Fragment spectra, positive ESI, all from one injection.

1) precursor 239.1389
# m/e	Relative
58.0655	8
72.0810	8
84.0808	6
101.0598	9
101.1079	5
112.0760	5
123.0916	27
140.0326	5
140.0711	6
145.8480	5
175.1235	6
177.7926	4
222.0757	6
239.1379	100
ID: Ion formula C12H19N2O3+; adduct and structure open. A better scan would help confirm this. Confidence 0.96. Observed at 0.6 min.
Annotated peaks: 58.0655 C3H8N+; 72.0810 C4H10N+; 84.0808 C5H10N+; 101.0598 C5H9O2+; 101.1079 C5H13N2+; 112.0760 C6H10NO+; 123.0916 C7H11N2+; 140.0711 C7H10NO2+ (C5H9NO lost); 175.1235 C11H15N2+ (CH2O2 + H2O lost); 239.1379 C12H19N2O3+ (precursor)

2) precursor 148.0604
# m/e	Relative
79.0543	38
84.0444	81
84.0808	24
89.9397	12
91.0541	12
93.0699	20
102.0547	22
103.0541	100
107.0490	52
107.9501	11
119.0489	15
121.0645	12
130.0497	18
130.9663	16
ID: Ion formula C5H10NO4+; adduct and structure open. Much of the strong signal is not assigned to this ion. Observed at 0.5 min.

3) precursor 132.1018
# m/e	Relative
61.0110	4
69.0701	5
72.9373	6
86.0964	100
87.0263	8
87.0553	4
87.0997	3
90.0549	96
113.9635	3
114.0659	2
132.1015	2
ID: [M+H]+ of C6H13NO2; a weak lead is Leucine, CC(C)CC(N)C(=O)O or something close to it. Likely class: Carboxylic acids and derivatives. Confidence 0.55. Observed at 0.4 min.
Annotated peaks: 69.0701 C5H9+ (CH5NO2 lost); 86.0964 C5H12N+ (CH2O2 lost); 90.0549 C3H8NO2+ (C3H6 lost); 132.1015 C6H14NO2+ (precursor)
Ranked candidates for C6H13NO2 [M+H]+: Leucine, CC(C)CC(N)C(=O)O: 0.55; Isoleucine, CCC(C)C(N)C(=O)O: 0.06; not listed: 0.39

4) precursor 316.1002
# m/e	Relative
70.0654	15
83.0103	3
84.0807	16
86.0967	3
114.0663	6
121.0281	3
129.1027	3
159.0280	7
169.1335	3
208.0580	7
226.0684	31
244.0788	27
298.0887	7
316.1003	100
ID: Likely N-Acetylmuramic Acid, CC(=O)NC1C(O)OC(CO)C(O)C1OC(C)C(=O)O (C11H19NO8, [M+Na]+). Likely class: Organooxygen compounds. Confidence 0.82. Observed at 0.4 min.
Annotated peaks: 70.0654 C4H8N+; 83.0103 C2H4NaO2+; 84.0807 C5H10N+; 86.0967 C5H12N+; 121.0281 C7H5O2+; 159.0280 C6H7O5+; 208.0580 C8H11NNaO4+; 226.0684 C8H13NNaO5+ (C3H6O3 lost); 244.0788 C8H15NNaO6+ (C3H4O2 lost); 298.0887 C11H17NNaO7+ (H2O lost); 316.1003 C11H19NNaO8+ (precursor)
Ranked candidates for C11H19NO8 [M+Na]+: N-Acetylmuramic Acid, CC(=O)NC1C(O)OC(CO)C(O)C1OC(C)C(=O)O: 0.89; not listed: 0.11

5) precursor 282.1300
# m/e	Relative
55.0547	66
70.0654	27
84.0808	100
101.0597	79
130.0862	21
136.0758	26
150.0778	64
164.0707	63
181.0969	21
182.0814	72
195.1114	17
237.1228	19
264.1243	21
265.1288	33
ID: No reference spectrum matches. No confident formula. Small ions: 130.0862 C6H12NO2+, 101.0597 C5H9O2+, 84.0808 C5H10N+, 70.0654 C4H8N+, 55.0547 C4H7+. Often a marker: 84.0808 (lysine or pipecolate immonium), 70.0654 (proline immonium); isomers are possible. Observed at 0.4 min.

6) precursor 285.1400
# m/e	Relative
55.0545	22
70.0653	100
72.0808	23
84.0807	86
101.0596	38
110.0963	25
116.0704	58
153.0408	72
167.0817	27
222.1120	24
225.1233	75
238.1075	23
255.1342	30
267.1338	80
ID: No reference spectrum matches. No confident formula. Small ions: 116.0704 C5H10NO2+, 110.0963 C7H12N+, 101.0596 C5H9O2+, 84.0807 C5H10N+, 72.0808 C4H10N+, 70.0653 C4H8N+, 55.0545 C4H7+. Often a marker: 84.0807 (lysine or pipecolate immonium), 70.0653 (proline immonium); isomers are possible. Observed at 0.4 min.

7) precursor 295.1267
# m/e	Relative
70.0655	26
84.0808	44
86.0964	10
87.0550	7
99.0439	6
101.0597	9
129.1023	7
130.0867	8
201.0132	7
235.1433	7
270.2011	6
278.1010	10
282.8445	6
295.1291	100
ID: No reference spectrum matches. No confident formula. Mass differences fit NH3 to 278.1010. Small ions: 130.0867 C6H12NO2+, 129.1023 C6H13N2O+, 101.0597 C5H9O2+, 99.0439 C5H7O2+, 87.0550 C3H7N2O+, 86.0964 C5H12N+, 84.0808 C5H10N+, 70.0655 C4H8N+. Often a marker: 86.0964 (leucine or isoleucine immonium), 84.0808 (lysine or pipecolate immonium), 70.0655 (proline immonium); isomers are possible. Observed at 0.5 min.

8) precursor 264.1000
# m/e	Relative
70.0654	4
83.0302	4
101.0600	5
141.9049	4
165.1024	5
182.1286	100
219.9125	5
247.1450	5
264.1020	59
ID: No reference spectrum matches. Tentative formulas, best first: C9H18N3O4S+ (66% of fragment height). Small ions: 101.0600 C5H9O2+. Observed at 0.6 min.

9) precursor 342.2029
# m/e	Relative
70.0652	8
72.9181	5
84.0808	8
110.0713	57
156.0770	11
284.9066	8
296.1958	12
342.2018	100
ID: C16H28N3O5+; most likely C16H27N3O5 as [M+H]+. No structure assigned. Likely class: Carboxylic acids and derivatives. Confidence 0.86. Observed at 0.7 min.
Annotated peaks: 70.0652 C4H8N+; 84.0808 C5H10N+; 110.0713 C5H8N3+; 156.0770 C6H10N3O2+; 296.1958 C15H26N3O3+ (CH2O2 lost); 342.2018 C16H28N3O5+ (precursor)
Ranked candidates for C16H27N3O5 [M+H]+: O=C(CC(O)CCCCCCCO)NC(Cc1cnc[nH]1)C(=O)O (in silico): 0.16; not listed: 0.84

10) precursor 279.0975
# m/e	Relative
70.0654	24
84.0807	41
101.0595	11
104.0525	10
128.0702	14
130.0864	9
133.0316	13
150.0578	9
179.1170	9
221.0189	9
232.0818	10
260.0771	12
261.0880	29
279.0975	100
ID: Tentative composition C13H15N2O5+. This spectrum alone may not be enough to confirm it. Confidence 0.54. Observed at 0.5 min.
Annotated peaks: 70.0654 C4H8N+; 84.0807 C5H10N+; 101.0595 C5H9O2+; 128.0702 C6H10NO2+; 179.1170 C10H15N2O+ (C3O4 lost); 221.0189 C9H5N2O5+ (C4H10 lost); 261.0880 C13H13N2O4+ (H2O lost); 279.0975 C13H15N2O5+ (precursor)

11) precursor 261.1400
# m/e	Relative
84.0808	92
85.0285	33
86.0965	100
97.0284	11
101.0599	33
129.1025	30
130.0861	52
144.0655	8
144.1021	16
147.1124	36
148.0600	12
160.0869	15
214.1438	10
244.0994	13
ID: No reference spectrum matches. No confident formula. Small ions: 147.1124 C6H15N2O2+, 144.1021 C7H14NO2+, 129.1025 C6H13N2O+, 86.0965 C5H12N+, 84.0808 C5H10N+. Often a marker: 86.0965 (leucine or isoleucine immonium), 84.0808 (lysine or pipecolate immonium); isomers are possible. Observed at 0.4 min.

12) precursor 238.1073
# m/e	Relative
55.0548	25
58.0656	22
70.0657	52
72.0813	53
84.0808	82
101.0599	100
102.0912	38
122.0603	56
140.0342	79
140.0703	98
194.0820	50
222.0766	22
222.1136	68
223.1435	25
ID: Tentative composition C12H16NO4+. A better scan would help confirm this. Confidence 0.83. Observed at 0.4 min.
Annotated peaks: 55.0548 C4H7+; 58.0656 C3H8N+; 70.0657 C4H8N+; 72.0813 C4H10N+; 84.0808 C5H10N+; 101.0599 C5H9O2+; 102.0912 C5H12NO+; 122.0603 C7H8NO+; 140.0342 C6H6NO3+ (C6H10O lost); 140.0703 C7H10NO2+ (C5H6O2 lost); 222.0766 C11H12NO4+ (CH4 lost)

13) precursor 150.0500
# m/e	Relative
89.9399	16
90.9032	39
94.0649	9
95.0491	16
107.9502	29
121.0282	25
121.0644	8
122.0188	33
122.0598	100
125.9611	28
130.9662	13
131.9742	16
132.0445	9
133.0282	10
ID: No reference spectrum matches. No confident formula. Mass differences fit C2H4 to 122.0188. Observed at 0.6 min.

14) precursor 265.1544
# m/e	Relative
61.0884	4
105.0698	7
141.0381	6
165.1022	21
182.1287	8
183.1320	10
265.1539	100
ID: Ion formula C14H21N2O3+; adduct and structure open. A better scan would help confirm this. Observed at 0.7 min.

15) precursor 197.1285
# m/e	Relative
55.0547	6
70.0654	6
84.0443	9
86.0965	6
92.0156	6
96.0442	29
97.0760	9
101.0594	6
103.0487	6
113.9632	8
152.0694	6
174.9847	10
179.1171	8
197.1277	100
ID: C10H17N2O2+; most likely C10H16N2O2 as [M+H]+. No structure assigned. Confidence 0.86. Observed at 0.6 min.
Annotated peaks: 55.0547 C4H7+; 70.0654 C4H8N+; 84.0443 C4H6NO+; 86.0965 C5H12N+; 96.0442 C5H6NO+; 97.0760 C5H9N2+; 101.0594 C5H9O2+ (C5H8N2 lost); 179.1171 C10H15N2O+ (H2O lost); 197.1277 C10H17N2O2+ (precursor)

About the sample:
Organism: Rattus norvegicus
Mass spectrometer: Q Exactive
Study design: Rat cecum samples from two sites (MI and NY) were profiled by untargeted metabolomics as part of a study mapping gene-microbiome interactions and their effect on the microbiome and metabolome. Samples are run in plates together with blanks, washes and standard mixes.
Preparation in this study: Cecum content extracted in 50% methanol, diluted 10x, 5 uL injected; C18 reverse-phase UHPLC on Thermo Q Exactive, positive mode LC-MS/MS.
Extract: 50% MeOH
Material: cecum
Setting: site MI
Method: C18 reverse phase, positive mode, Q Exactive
Title: CMI - SEED - Cecum Metabolomics
Repository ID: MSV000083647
